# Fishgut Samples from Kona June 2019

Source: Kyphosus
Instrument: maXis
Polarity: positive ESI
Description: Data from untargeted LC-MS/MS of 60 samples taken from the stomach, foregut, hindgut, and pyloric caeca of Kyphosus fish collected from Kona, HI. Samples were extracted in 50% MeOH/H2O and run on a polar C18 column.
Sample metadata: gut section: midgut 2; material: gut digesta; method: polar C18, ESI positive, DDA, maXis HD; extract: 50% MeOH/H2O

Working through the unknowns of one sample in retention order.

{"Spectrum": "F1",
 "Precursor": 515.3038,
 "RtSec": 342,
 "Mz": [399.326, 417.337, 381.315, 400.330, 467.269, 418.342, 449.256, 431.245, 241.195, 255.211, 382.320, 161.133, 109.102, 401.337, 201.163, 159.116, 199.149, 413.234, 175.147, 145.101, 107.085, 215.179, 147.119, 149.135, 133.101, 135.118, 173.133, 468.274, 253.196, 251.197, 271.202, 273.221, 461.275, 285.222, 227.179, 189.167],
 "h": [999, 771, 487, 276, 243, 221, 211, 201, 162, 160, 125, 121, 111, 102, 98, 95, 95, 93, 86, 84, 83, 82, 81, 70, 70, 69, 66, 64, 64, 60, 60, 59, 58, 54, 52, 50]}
Likely formula C27H46O7S ([M+H]+, ion C27H47O7S+).

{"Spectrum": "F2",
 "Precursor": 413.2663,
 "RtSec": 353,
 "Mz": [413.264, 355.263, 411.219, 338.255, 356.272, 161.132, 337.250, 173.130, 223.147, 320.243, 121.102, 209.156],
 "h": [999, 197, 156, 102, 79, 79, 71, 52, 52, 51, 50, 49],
 "ion": ["precursor", "", "", "", "C24H36O2+•", "C12H17+", "C22H34NaO+ loss of C2H4O3", "", "", "", "C9H13+", ""]}
[M+Na]+ of C24H38O4; a weak lead is 3a,7k-chenodeoxy-cholic-acid, CC(CCC(=O)O)C1CCC2C3C(=O)CC4CC(O)CCC4(C)C3CCC12C or something close to it. Class: Steroids and steroid derivatives. Estimated probability 0.54.
Possible structures for C24H38O4 [M+Na]+ (probability): 3a,7k-chenodeoxy-cholic-acid, CC(CCC(=O)O)C1CCC2C3C(=O)CC4CC(O)CCC4(C)C3CCC12C: 0.48; 12-Ketolithocholic acid, CC(CCC(=O)O)C1CCC2C3CCC4CC(O)CCC4(C)C3CC(=O)C12C: 0.09; 12alpha-hydroxy-3-oxo-5beta-cholan-24-oate, CC(CCC(=O)O)C1CCC2C3CCC4CC(=O)CCC4(C)C3CC(O)C12C: 0.06; CC(CCC(=O)O)C1CCC2C3CC(=O)C4CC(O)CCC4(C)C3CCC12C: 0.04; 7alpha-hydroxy-3-oxo-5beta-cholan-24-oate, CC(CCC(=O)O)C1CCC2C3C(O)CC4CC(=O)CCC4(C)C3CCC12C: 0.04; other: 0.29

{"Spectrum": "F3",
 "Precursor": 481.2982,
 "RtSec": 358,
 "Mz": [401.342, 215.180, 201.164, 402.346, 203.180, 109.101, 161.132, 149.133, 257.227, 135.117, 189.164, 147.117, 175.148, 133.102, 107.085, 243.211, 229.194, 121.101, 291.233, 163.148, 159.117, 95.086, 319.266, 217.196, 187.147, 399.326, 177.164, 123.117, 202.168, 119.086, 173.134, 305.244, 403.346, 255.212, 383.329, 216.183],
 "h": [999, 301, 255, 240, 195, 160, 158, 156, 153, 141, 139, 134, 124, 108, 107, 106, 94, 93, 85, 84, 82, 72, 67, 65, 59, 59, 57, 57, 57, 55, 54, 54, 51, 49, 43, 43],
 "ion": ["C27H45O2+ loss of SO3", "C16H23+", "C15H21+", "", "C15H23+", "C8H13+", "C12H17+", "C11H17+", "C19H29+", "C10H15+", "C14H21+", "C11H15+", "C13H19+", "C10H13+", "C8H11+", "C18H27+", "C17H25+", "C9H13+", "C19H31O2+", "C12H19+", "C12H15+", "C7H11+", "C18H39O2S+", "C16H25+", "", "C27H43O2+ loss of H2O3S", "C13H21+", "C9H15+", "", "C9H11+", "", "", "", "C19H27+", "", ""]}
Likely formula C27H48O7S ([M+H-2H2O]+, ion C27H45O5S+). Estimated probability 0.82.

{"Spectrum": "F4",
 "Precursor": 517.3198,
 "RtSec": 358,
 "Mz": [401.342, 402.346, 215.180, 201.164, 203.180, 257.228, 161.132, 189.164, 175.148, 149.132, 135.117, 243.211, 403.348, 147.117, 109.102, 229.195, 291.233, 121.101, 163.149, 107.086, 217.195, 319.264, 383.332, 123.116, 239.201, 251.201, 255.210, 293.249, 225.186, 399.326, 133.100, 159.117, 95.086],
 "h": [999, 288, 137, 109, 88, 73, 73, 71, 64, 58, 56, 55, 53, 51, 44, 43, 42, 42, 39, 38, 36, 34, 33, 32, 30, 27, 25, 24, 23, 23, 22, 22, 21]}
Likely formula C27H48O7S ([M+H]+, ion C27H49O7S+).

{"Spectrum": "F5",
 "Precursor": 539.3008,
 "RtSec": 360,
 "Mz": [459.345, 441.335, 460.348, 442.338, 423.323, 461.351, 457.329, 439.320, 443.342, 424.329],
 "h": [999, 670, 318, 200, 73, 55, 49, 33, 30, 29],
 "ion": ["C27H48NaO4+ loss of SO3", "C27H46NaO3+ loss of H2O4S", "", "", "", "", "C27H46NaO4+ loss of H2O3S", "", "", ""]}
Likely formula C27H48O7S ([M+Na]+, ion C27H48NaO7S+). Estimated probability 0.87.

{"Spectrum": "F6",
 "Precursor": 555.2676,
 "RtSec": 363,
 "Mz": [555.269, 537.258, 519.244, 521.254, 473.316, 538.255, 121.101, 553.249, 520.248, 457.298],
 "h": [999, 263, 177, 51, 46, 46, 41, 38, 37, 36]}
Precursor loses H2O to 537.258. Small ions: 121.101 C9H13+. No confident formula. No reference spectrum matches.

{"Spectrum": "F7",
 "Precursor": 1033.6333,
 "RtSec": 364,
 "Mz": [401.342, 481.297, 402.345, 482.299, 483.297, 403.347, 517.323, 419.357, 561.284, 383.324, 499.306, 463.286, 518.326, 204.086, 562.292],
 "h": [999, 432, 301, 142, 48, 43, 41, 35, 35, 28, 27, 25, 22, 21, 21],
 "ion": ["C27H45O2+", "", "", "", "", "", "C23H49O12+", "", "", "", "", "", "", "", ""]}
Ion formula probably C54H97O14S2+. Estimated probability 0.74.

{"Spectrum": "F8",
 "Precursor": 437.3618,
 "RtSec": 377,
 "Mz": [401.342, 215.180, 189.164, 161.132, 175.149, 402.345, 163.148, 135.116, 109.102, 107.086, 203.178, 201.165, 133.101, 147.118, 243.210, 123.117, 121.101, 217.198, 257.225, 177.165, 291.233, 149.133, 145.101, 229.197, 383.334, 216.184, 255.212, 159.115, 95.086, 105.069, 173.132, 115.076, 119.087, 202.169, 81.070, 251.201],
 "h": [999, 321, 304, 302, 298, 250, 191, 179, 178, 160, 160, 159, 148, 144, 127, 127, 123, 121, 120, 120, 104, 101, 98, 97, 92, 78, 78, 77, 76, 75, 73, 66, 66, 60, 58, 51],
 "ion": ["C27H45O2+ loss of 2 H2O", "C16H23+", "C14H21+", "C12H17+", "C13H19+", "", "C12H19+", "C10H15+", "C8H13+", "C8H11+", "", "", "C10H13+", "C11H15+", "", "C9H15+", "C9H13+", "", "", "C13H21+", "C19H31O2+", "C11H17+", "C11H13+", "", "", "", "", "", "C7H11+", "", "C13H17+", "C6H11O2+", "", "", "C6H9+", "C16H27O2+"]}
[M+H]+ of C27H48O4; a weak lead is CC(CCCC(CO)CO)C1CCC2C3C(O)CC4CC(O)CCC4(C)C3CCC12C or something close to it. Estimated probability 0.52.
Possible structures for C27H48O4 [M+H]+ (probability): CC(CCCC(CO)CO)C1CCC2C3C(O)CC4CC(O)CCC4(C)C3CCC12C: 0.26; other: 0.74

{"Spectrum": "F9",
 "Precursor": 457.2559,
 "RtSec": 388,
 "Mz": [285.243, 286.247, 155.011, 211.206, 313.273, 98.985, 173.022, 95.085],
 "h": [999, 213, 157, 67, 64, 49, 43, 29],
 "ion": ["C17H33O3+", "", "C3H8O5P+", "C14H27O+", "C19H37O3+", "H4O4P+", "C3H10O6P+", ""]}
Tentatively the lipid LPG 14:0 (C20H41O9P, [M+H]+). Estimated probability 0.68.

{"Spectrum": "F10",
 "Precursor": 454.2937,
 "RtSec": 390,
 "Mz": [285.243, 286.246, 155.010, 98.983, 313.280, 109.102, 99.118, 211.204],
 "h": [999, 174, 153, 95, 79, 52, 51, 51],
 "ion": ["C17H33O3+", "", "C3H8O5P+", "", "", "C8H13+", "C7H15+", ""]}
Ion formula probably C21H45NO7P+. Estimated probability 0.86.

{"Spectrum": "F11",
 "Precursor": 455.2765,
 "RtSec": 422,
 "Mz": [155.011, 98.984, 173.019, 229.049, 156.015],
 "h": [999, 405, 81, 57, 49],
 "ion": ["C3H8O5P+", "H4O4P+", "", "C6H14O7P+", ""]}
Likely formula C21H43O8P ([M+H]+, ion C21H44O8P+). Estimated probability 0.74.

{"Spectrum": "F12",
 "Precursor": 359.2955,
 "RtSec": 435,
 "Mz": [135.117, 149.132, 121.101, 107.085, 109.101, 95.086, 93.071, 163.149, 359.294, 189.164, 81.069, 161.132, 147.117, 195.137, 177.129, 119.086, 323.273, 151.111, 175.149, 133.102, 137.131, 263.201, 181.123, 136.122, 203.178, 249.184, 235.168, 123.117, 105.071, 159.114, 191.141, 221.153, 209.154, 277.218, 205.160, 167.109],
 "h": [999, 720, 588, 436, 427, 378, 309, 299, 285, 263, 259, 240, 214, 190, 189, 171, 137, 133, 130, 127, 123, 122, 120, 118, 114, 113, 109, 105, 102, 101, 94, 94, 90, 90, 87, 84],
 "ion": ["C10H15+", "C11H17+", "C9H13+", "C8H11+", "C8H13+", "C7H11+", "C7H9+", "C12H19+", "precursor", "C14H21+", "C6H9+", "C12H17+", "C11H15+", "", "", "C9H11+", "C24H35+ loss of 2 H2O", "C10H15O+", "C13H19+", "C10H13+", "", "C17H27O2+ loss of C7H12", "C11H17O2+", "", "", "C16H25O2+", "", "C9H15+", "C8H9+", "", "", "C14H21O2+", "C13H21O2+", "C18H29O2+ loss of C6H10", "", ""]}
Tentatively Lithocholic acid, CC(CCC(=O)O)C1CCC2C3CCC4CC(O)CCC4(C)C3CCC12C (C24H40O3, [M+H-H2O]+). Estimated probability 0.60.
Possible structures for C24H40O3 [M+H-H2O]+ (probability): Lithocholic acid, CC(CCC(=O)O)C1CCC2C3CCC4CC(O)CCC4(C)C3CCC12C: 0.60; CC(CCC(=O)O)C1CCC2C3CCC4CCCC(O)C4(C)C3CCC12C: 0.04; 7alpha-Hydroxy-5beta-cholan-24-oic Acid, CC(CCC(=O)O)C1CCC2C3C(O)CC4CCCCC4(C)C3CCC12C: 0.03; other: 0.33

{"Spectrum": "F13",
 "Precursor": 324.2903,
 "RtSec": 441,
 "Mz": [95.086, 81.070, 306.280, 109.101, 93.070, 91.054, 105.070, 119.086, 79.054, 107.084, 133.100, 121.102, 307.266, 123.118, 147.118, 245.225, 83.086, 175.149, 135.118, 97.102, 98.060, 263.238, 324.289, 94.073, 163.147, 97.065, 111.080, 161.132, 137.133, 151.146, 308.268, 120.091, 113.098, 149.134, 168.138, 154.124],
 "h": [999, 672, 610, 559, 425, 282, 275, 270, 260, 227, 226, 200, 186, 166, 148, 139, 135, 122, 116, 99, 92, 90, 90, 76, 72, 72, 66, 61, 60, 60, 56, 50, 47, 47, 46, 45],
 "ion": ["C7H11+", "C6H9+", "C20H36NO+ loss of H2O", "C8H13+", "C7H9+", "C7H7+", "C8H9+", "C9H11+", "C6H7+", "", "C10H13+", "C9H13+", "", "C9H15+", "", "", "C6H11+", "", "C10H15+", "C7H13+", "C5H8NO+", "C18H31O+ loss of C2H7NO", "precursor", "", "C12H19+", "C6H9O+", "C7H11O+", "C12H17+", "C10H17+", "", "", "", "", "C11H17+", "C10H18NO+", ""]}
Likely formula C20H37NO2 ([M+H]+, ion C20H38NO2+). Estimated probability 0.97.

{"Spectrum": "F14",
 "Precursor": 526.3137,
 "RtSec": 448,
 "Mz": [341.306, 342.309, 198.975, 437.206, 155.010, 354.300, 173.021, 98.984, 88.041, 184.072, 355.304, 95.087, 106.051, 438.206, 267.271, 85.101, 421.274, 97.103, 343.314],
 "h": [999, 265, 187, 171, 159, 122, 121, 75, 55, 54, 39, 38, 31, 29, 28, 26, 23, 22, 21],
 "ion": ["C21H41O3+", "", "", "", "C3H8O5P+", "C21H40NO3+", "C3H10O6P+", "H4O4P+", "", "", "", "", "", "", "", "", "", "", ""]}
Tentatively the lipid LPS 18:0 (C24H48NO9P, [M+H]+). Estimated probability 0.52.

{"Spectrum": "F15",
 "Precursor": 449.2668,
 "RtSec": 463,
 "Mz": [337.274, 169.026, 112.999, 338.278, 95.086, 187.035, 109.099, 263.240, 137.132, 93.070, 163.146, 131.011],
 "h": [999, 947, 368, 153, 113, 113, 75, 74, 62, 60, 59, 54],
 "ion": ["C21H37O3+", "C4H10O5P+", "CH6O4P+", "", "C7H11+", "", "", "", "C10H17+", "C7H9+", "", "CH8O5P+"]}
Likely formula C22H41O7P ([M+H]+, ion C22H42O7P+). Class: Glycerophospholipids. Estimated probability 0.84.
Possible structures for C22H41O7P [M+H]+ (probability): CCCCCC=CCC=CCCCCCCCC(=O)OCC(O)COP(=O)(O)OC: 0.46; CCCCCC=CCC=CCCCCCCCC(=O)OC(CO)COP(=O)(O)OC (in silico): 0.06; other: 0.48
